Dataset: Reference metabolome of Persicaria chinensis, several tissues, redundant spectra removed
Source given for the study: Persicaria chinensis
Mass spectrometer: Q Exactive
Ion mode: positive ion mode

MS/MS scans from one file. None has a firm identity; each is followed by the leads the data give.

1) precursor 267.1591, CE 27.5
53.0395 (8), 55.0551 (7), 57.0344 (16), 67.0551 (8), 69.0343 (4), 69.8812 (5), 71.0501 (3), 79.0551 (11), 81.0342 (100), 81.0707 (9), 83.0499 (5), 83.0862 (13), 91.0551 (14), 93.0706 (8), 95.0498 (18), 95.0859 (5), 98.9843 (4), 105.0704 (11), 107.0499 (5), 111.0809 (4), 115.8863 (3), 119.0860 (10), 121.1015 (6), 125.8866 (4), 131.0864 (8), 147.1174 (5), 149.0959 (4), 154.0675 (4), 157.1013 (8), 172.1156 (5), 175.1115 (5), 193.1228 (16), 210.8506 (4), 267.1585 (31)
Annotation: Likely formula C15H22O4 ([M+H]+, ion C15H23O4+). Confidence 0.74.
Fragment ions: 53.0395: C4H5+ | 55.0551: C4H7+ | 57.0344: C3H5O+ | 67.0551: C5H7+ | 79.0551: C6H7+ | 81.0342: C5H5O+ | 81.0707: C6H9+ | 83.0499: C5H7O+ | 83.0862: C6H11+ | 91.0551: C7H7+ | 93.0706: C7H9+ | 95.0498: C6H7O+ | 95.0859: C7H11+ | 105.0704: C8H9+ | 107.0499: C7H7O+ | 111.0809: C7H11O+ | 119.0860: C9H11+ | 121.1015: C9H13+ | 131.0864: C10H11+ | 147.1174: C11H15+ | 149.0959: C10H13O+ | 157.1013: C12H13+ | 175.1115: C12H15O+ loss of C3H8O3 | 193.1228: C12H17O2+ loss of C3H6O2 | 267.1585: C15H23O4+ precursor
Structure candidates for C15H22O4 [M+H]+, most likely first: O=C(CCCCCCCc1ccco1)OCC1CO1 (in silico), p=14% | not listed, p=86%

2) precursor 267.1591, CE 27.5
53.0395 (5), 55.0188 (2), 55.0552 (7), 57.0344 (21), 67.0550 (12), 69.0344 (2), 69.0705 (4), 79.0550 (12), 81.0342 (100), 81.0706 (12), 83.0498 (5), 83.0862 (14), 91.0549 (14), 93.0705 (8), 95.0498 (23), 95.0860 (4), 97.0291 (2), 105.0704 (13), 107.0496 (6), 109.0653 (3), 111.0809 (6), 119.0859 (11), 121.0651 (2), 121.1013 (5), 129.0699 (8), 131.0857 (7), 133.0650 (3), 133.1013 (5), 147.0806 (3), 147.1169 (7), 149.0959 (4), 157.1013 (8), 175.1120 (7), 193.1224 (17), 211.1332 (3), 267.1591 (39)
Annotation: Likely formula C15H22O4 ([M+H]+, ion C15H23O4+). Confidence 0.75.
Fragment ions: 53.0395: C4H5+ | 55.0552: C4H7+ | 57.0344: C3H5O+ | 67.0550: C5H7+ | 79.0550: C6H7+ | 81.0342: C5H5O+ | 81.0706: C6H9+ | 83.0498: C5H7O+ | 83.0862: C6H11+ | 91.0549: C7H7+ | 93.0705: C7H9+ | 95.0498: C6H7O+ | 105.0704: C8H9+ | 107.0496: C7H7O+ | 111.0809: C7H11O+ | 119.0859: C9H11+ | 121.1013: C9H13+ | 129.0699: C10H9+ | 131.0857: C10H11+ | 133.1013: C10H13+ | 147.1169: C11H15+ | 157.1013: C12H13+ | 175.1120: C12H15O+ loss of C3H8O3 | 193.1224: C12H17O2+ loss of C3H6O2 | 267.1591: C15H23O4+ precursor
Structure candidates for C15H22O4 [M+H]+, most likely first: O=C(CCCCCCCc1ccco1)OCC1CO1 (in silico), p=14% | not listed, p=86%

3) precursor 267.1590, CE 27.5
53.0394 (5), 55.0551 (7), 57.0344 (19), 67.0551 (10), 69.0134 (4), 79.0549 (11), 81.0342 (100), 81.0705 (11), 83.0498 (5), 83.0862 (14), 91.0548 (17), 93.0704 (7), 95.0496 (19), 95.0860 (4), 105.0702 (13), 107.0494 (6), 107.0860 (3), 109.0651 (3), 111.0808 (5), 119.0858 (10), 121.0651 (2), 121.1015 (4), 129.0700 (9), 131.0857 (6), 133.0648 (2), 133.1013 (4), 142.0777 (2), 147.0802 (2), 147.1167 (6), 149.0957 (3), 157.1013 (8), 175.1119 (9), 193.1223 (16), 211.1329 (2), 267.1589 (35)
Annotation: Likely formula C15H22O4 ([M+H]+, ion C15H23O4+). Confidence 0.75.
Fragment ions: 53.0394: C4H5+ | 55.0551: C4H7+ | 57.0344: C3H5O+ | 67.0551: C5H7+ | 79.0549: C6H7+ | 81.0342: C5H5O+ | 81.0705: C6H9+ | 83.0498: C5H7O+ | 83.0862: C6H11+ | 91.0548: C7H7+ | 93.0704: C7H9+ | 95.0496: C6H7O+ | 105.0702: C8H9+ | 107.0494: C7H7O+ | 111.0808: C7H11O+ | 119.0858: C9H11+ | 121.1015: C9H13+ | 129.0700: C10H9+ | 131.0857: C10H11+ | 147.1167: C11H15+ | 157.1013: C12H13+ | 175.1119: C12H15O+ loss of C3H8O3 | 193.1223: C12H17O2+ loss of C3H6O2 | 267.1589: C15H23O4+ precursor
Structure candidates for C15H22O4 [M+H]+, most likely first: O=C(CCCCCCCc1ccco1)OCC1CO1 (in silico), p=14% | not listed, p=86%

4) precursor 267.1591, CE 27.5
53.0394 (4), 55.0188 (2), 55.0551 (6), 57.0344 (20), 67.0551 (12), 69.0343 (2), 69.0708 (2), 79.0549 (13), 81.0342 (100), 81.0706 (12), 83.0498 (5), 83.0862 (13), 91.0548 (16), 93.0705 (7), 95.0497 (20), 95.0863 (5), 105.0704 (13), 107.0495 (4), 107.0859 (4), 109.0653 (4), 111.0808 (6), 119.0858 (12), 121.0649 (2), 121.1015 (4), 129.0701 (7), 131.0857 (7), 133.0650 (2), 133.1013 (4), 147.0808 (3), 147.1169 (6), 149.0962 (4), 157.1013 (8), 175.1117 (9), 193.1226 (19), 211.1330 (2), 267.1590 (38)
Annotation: Likely formula C15H22O4 ([M+H]+, ion C15H23O4+). Confidence 0.75.
Fragment ions: 55.0551: C4H7+ | 57.0344: C3H5O+ | 67.0551: C5H7+ | 79.0549: C6H7+ | 81.0342: C5H5O+ | 81.0706: C6H9+ | 83.0498: C5H7O+ | 83.0862: C6H11+ | 91.0548: C7H7+ | 93.0705: C7H9+ | 95.0497: C6H7O+ | 95.0863: C7H11+ | 105.0704: C8H9+ | 107.0495: C7H7O+ | 111.0808: C7H11O+ | 119.0858: C9H11+ | 121.1015: C9H13+ | 129.0701: C10H9+ | 131.0857: C10H11+ | 133.1013: C10H13+ | 147.1169: C11H15+ | 149.0962: C10H13O+ | 157.1013: C12H13+ | 175.1117: C12H15O+ loss of C3H8O3 | 193.1226: C12H17O2+ loss of C3H6O2 | 267.1590: C15H23O4+ precursor
Structure candidates for C15H22O4 [M+H]+, most likely first: O=C(CCCCCCCc1ccco1)OCC1CO1 (in silico), p=14% | not listed, p=86%

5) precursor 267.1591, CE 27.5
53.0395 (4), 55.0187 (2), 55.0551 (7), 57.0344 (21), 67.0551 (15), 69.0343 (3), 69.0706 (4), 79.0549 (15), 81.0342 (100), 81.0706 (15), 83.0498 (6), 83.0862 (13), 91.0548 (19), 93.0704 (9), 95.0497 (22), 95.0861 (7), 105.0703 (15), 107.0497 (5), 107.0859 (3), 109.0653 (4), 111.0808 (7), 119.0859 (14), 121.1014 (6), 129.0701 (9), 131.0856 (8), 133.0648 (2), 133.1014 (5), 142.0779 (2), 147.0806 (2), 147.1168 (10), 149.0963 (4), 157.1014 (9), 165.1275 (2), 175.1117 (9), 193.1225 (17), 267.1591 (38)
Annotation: Likely formula C15H22O4 ([M+H]+, ion C15H23O4+). Confidence 0.75.
Fragment ions: 53.0395: C4H5+ | 55.0551: C4H7+ | 57.0344: C3H5O+ | 67.0551: C5H7+ | 69.0706: C5H9+ | 79.0549: C6H7+ | 81.0342: C5H5O+ | 81.0706: C6H9+ | 83.0498: C5H7O+ | 83.0862: C6H11+ | 91.0548: C7H7+ | 93.0704: C7H9+ | 95.0497: C6H7O+ | 95.0861: C7H11+ | 105.0703: C8H9+ | 107.0497: C7H7O+ | 111.0808: C7H11O+ | 119.0859: C9H11+ | 121.1014: C9H13+ | 129.0701: C10H9+ | 131.0856: C10H11+ | 133.1014: C10H13+ | 147.1168: C11H15+ | 157.1014: C12H13+ | 175.1117: C12H15O+ loss of C3H8O3 | 193.1225: C12H17O2+ loss of C3H6O2 | 267.1591: C15H23O4+ precursor
Structure candidates for C15H22O4 [M+H]+, most likely first: O=C(CCCCCCCc1ccco1)OCC1CO1 (in silico), p=14% | not listed, p=86%

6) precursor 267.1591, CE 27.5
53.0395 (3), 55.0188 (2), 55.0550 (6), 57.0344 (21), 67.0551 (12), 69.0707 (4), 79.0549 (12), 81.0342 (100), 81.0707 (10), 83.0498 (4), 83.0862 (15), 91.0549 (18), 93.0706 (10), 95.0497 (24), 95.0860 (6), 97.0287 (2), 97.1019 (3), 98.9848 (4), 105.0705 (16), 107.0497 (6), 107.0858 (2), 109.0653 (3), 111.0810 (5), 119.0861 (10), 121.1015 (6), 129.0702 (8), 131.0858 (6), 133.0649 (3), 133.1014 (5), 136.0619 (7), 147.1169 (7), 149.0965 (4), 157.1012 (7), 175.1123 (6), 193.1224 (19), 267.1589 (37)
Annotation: Likely formula C15H22O4 ([M+H]+, ion C15H23O4+). Confidence 0.75.
Fragment ions: 55.0550: C4H7+ | 57.0344: C3H5O+ | 67.0551: C5H7+ | 69.0707: C5H9+ | 79.0549: C6H7+ | 81.0342: C5H5O+ | 81.0707: C6H9+ | 83.0498: C5H7O+ | 83.0862: C6H11+ | 91.0549: C7H7+ | 93.0706: C7H9+ | 95.0497: C6H7O+ | 95.0860: C7H11+ | 105.0705: C8H9+ | 107.0497: C7H7O+ | 111.0810: C7H11O+ | 119.0861: C9H11+ | 121.1015: C9H13+ | 129.0702: C10H9+ | 131.0858: C10H11+ | 133.1014: C10H13+ | 147.1169: C11H15+ | 157.1012: C12H13+ | 175.1123: C12H15O+ loss of C3H8O3 | 193.1224: C12H17O2+ loss of C3H6O2 | 267.1589: C15H23O4+ precursor
Structure candidates for C15H22O4 [M+H]+, most likely first: O=C(CCCCCCCc1ccco1)OCC1CO1 (in silico), p=14% | not listed, p=86%

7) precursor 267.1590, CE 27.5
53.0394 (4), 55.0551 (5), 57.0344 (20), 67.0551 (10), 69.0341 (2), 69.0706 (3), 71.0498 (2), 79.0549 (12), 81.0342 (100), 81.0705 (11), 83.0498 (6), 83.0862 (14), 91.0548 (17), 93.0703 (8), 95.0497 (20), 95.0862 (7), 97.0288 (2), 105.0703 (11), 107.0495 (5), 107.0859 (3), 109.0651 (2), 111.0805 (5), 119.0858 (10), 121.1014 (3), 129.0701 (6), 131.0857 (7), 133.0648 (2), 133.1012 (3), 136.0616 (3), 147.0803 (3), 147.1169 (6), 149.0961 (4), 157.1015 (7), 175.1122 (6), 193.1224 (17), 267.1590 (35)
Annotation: Likely formula C15H22O4 ([M+H]+, ion C15H23O4+). Confidence 0.75.
Fragment ions: 55.0551: C4H7+ | 57.0344: C3H5O+ | 67.0551: C5H7+ | 79.0549: C6H7+ | 81.0342: C5H5O+ | 81.0705: C6H9+ | 83.0498: C5H7O+ | 83.0862: C6H11+ | 91.0548: C7H7+ | 93.0703: C7H9+ | 95.0497: C6H7O+ | 95.0862: C7H11+ | 105.0703: C8H9+ | 107.0495: C7H7O+ | 111.0805: C7H11O+ | 119.0858: C9H11+ | 129.0701: C10H9+ | 131.0857: C10H11+ | 147.1169: C11H15+ | 157.1015: C12H13+ | 175.1122: C12H15O+ loss of C3H8O3 | 193.1224: C12H17O2+ loss of C3H6O2 | 267.1590: C15H23O4+ precursor
Structure candidates for C15H22O4 [M+H]+, most likely first: O=C(CCCCCCCc1ccco1)OCC1CO1 (in silico), p=14% | not listed, p=86%

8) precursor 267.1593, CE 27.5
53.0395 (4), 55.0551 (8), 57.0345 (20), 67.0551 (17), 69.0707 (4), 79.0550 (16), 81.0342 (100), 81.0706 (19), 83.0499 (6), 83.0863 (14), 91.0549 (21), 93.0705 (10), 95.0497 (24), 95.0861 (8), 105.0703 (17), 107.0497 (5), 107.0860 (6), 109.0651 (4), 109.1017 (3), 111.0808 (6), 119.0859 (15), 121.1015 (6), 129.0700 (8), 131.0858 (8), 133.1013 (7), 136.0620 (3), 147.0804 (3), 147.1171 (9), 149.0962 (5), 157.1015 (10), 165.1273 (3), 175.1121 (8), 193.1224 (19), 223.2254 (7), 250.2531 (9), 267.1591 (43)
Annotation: Likely formula C15H22O4 ([M+H]+, ion C15H23O4+). Confidence 0.75.
Fragment ions: 55.0551: C4H7+ | 57.0345: C3H5O+ | 67.0551: C5H7+ | 69.0707: C5H9+ | 79.0550: C6H7+ | 81.0342: C5H5O+ | 81.0706: C6H9+ | 83.0499: C5H7O+ | 83.0863: C6H11+ | 91.0549: C7H7+ | 93.0705: C7H9+ | 95.0497: C6H7O+ | 95.0861: C7H11+ | 105.0703: C8H9+ | 107.0497: C7H7O+ | 107.0860: C8H11+ | 109.0651: C7H9O+ | 111.0808: C7H11O+ | 119.0859: C9H11+ | 121.1015: C9H13+ | 129.0700: C10H9+ | 131.0858: C10H11+ | 133.1013: C10H13+ | 147.1171: C11H15+ | 149.0962: C10H13O+ | 157.1015: C12H13+ | 175.1121: C12H15O+ loss of C3H8O3 | 193.1224: C12H17O2+ loss of C3H6O2 | 267.1591: C15H23O4+ precursor
Structure candidates for C15H22O4 [M+H]+, most likely first: O=C(CCCCCCCc1ccco1)OCC1CO1 (in silico), p=14% | not listed, p=86%

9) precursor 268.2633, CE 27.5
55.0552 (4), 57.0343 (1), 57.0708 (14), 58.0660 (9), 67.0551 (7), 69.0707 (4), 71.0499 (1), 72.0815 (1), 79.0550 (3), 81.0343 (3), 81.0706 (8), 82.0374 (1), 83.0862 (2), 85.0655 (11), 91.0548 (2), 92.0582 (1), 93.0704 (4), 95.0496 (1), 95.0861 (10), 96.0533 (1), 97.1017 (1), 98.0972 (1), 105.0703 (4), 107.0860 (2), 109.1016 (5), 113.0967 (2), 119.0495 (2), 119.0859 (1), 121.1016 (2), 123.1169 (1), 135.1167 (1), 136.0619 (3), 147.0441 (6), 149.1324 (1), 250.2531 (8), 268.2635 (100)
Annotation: Losses from the precursor: H2O to 250.2531. Small ions: 123.1169 C9H15+, 113.0967 C7H13O+, 109.1016 C8H13+, 97.1017 C7H13+, 95.0861 C7H11+.

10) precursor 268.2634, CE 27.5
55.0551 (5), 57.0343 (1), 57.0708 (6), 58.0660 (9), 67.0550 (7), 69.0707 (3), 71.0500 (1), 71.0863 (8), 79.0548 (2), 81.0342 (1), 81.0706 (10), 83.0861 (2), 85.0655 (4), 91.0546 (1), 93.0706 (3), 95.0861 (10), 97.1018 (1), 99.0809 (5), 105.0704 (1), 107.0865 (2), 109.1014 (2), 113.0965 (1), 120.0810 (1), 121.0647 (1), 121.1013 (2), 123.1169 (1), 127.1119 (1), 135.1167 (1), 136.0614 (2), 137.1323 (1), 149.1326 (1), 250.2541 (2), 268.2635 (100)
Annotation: Likely formula C17H33NO ([M+H]+, ion C17H34NO+). Confidence 0.82.
Fragment ions: 55.0551: C4H7+ | 57.0343: C3H5O+ | 57.0708: C4H9+ | 58.0660: C3H8N+ | 67.0550: C5H7+ | 69.0707: C5H9+ | 71.0500: C4H7O+ | 71.0863: C5H11+ | 79.0548: C6H7+ | 81.0342: C5H5O+ | 81.0706: C6H9+ | 83.0861: C6H11+ | 85.0655: C5H9O+ | 91.0546: C7H7+ | 93.0706: C7H9+ | 95.0861: C7H11+ | 97.1018: C7H13+ | 99.0809: C6H11O+ | 105.0704: C8H9+ | 107.0865: C8H11+ | 109.1014: C8H13+ | 113.0965: C7H13O+ | 121.1013: C9H13+ | 123.1169: C9H15+ | 127.1119: C8H15O+ | 135.1167: C10H15+ | 137.1323: C10H17+ | 250.2541: C17H32N+ loss of H2O | 268.2635: C17H34NO+ precursor

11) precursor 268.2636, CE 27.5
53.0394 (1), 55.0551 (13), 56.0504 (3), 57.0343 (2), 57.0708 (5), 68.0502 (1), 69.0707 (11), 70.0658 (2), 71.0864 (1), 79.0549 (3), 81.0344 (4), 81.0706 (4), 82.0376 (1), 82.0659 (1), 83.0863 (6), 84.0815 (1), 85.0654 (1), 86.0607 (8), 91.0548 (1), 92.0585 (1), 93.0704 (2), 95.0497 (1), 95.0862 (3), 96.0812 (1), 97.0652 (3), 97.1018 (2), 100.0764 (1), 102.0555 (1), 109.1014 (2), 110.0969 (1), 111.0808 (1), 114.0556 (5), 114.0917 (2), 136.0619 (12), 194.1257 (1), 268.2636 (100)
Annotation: Likely formula C17H33NO ([M+H]+, ion C17H34NO+). Confidence 0.84.
Fragment ions: 53.0394: C4H5+ | 55.0551: C4H7+ | 56.0504: C3H6N+ | 57.0343: C3H5O+ | 57.0708: C4H9+ | 68.0502: C4H6N+ | 69.0707: C5H9+ | 70.0658: C4H8N+ | 71.0864: C5H11+ | 79.0549: C6H7+ | 81.0344: C5H5O+ | 81.0706: C6H9+ | 82.0659: C5H8N+ | 83.0863: C6H11+ | 84.0815: C5H10N+ | 85.0654: C5H9O+ | 86.0607: C4H8NO+ | 91.0548: C7H7+ | 93.0704: C7H9+ | 95.0497: C6H7O+ | 95.0862: C7H11+ | 96.0812: C6H10N+ | 97.0652: C6H9O+ | 97.1018: C7H13+ | 100.0764: C5H10NO+ | 109.1014: C8H13+ | 110.0969: C7H12N+ | 111.0808: C7H11O+ | 114.0917: C6H12NO+ | 268.2636: C17H34NO+ precursor
Structure candidates for C17H33NO [M+H]+, most likely first: azacyclooctadecan-2-one, O=C1CCCCCCCCCCCCCCCCN1, p=18% | 1-iminoheptadecan-2-one, CCCCCCCCCCCCCCCC(=O)C=N, p=4% | not listed, p=78%

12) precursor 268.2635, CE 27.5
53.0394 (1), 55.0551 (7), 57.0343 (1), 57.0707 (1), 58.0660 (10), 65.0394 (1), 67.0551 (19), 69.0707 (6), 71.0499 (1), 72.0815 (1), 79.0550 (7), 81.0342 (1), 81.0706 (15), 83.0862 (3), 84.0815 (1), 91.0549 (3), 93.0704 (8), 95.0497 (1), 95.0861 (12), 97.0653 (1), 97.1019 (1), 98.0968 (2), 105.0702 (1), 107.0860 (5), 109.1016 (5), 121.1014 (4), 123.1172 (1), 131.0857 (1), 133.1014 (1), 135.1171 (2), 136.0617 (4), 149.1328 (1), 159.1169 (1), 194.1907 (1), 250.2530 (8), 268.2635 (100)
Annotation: Likely formula C17H33NO ([M+H]+, ion C17H34NO+). Confidence 0.83.
Fragment ions: 53.0394: C4H5+ | 55.0551: C4H7+ | 57.0343: C3H5O+ | 58.0660: C3H8N+ | 67.0551: C5H7+ | 69.0707: C5H9+ | 71.0499: C4H7O+ | 79.0550: C6H7+ | 81.0342: C5H5O+ | 81.0706: C6H9+ | 83.0862: C6H11+ | 84.0815: C5H10N+ | 91.0549: C7H7+ | 93.0704: C7H9+ | 95.0497: C6H7O+ | 95.0861: C7H11+ | 97.0653: C6H9O+ | 97.1019: C7H13+ | 98.0968: C6H12N+ | 105.0702: C8H9+ | 107.0860: C8H11+ | 109.1016: C8H13+ | 121.1014: C9H13+ | 123.1172: C9H15+ | 133.1014: C10H13+ | 135.1171: C10H15+ | 194.1907: C13H24N+ loss of C4H10O | 250.2530: C17H32N+ loss of H2O | 268.2635: C17H34NO+ precursor

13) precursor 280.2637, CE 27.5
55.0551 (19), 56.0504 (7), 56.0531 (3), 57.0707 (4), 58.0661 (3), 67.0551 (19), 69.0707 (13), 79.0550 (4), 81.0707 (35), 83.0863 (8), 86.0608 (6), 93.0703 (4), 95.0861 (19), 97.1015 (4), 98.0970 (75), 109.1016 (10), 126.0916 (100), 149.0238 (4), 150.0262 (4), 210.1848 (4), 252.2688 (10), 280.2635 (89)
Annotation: Likely formula C18H33NO ([M+H]+, ion C18H34NO+). Confidence 0.75.
Fragment ions: 55.0551: C4H7+ | 56.0504: C3H6N+ | 57.0707: C4H9+ | 67.0551: C5H7+ | 69.0707: C5H9+ | 79.0550: C6H7+ | 81.0707: C6H9+ | 83.0863: C6H11+ | 86.0608: C4H8NO+ | 95.0861: C7H11+ | 98.0970: C6H12N+ | 109.1016: C8H13+ | 126.0916: C7H12NO+ | 252.2688: C17H34N+ loss of CO | 280.2635: C18H34NO+ precursor
Structure candidates for C18H33NO [M+H]+, most likely first: N,N-bis(prop-2-enyl)dodecanamide, C=CCN(CC=C)C(=O)CCCCCCCCCCC, p=10% | not listed, p=90%

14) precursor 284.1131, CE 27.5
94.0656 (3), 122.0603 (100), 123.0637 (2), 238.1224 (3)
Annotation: Likely formula C13H17NO6 ([M+H]+, ion C13H18NO6+). Confidence 0.86.
Fragment ions: 122.0603: C7H8NO+
Structure candidates, most likely first: O=Cc1ccc(NC2OC(CO)C(O)C(O)C2O)cc1 as [M+H]+ (in silico), p=12% | Nc1cc(CO)ccc1OC1OC(CO)C(O)C(O)C1O as [M+H-H2O]+, p=5% | not listed, p=83%

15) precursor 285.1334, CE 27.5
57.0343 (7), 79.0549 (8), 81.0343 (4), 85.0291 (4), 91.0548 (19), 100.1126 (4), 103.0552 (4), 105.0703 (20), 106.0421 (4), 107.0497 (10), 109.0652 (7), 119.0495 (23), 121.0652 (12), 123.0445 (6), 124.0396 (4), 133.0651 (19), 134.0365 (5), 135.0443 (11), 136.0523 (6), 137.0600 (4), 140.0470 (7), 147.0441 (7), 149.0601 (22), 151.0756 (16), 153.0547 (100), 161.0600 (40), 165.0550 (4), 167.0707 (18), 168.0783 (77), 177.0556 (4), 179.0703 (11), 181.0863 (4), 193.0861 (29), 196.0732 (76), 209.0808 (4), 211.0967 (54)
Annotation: Likely formula C14H20O6 ([M+H]+, ion C14H21O6+). Confidence 0.90.
Fragment ions: 57.0343: C3H5O+ | 79.0549: C6H7+ | 91.0548: C7H7+ | 105.0703: C8H9+ | 107.0497: C7H7O+ | 109.0652: C7H9O+ | 119.0495: C8H7O+ | 121.0652: C8H9O+ | 123.0445: C7H7O2+ | 133.0651: C9H9O+ | 135.0443: C8H7O2+ | 137.0600: C8H9O2+ | 147.0441: C9H7O2+ | 149.0601: C9H9O2+ | 151.0756: C9H11O2+ | 153.0547: C8H9O3+ | 165.0550: C9H9O3+ | 167.0707: C9H11O3+ | 168.0783: C9H12O3+• | 179.0703: C10H11O3+ | 181.0863: C10H13O3+ | 193.0861: C11H13O3+ loss of C3H8O3 | 196.0732: C10H12O4+• | 209.0808: C11H13O4+ loss of C3H8O2 | 211.0967: C11H15O4+ loss of C3H6O2
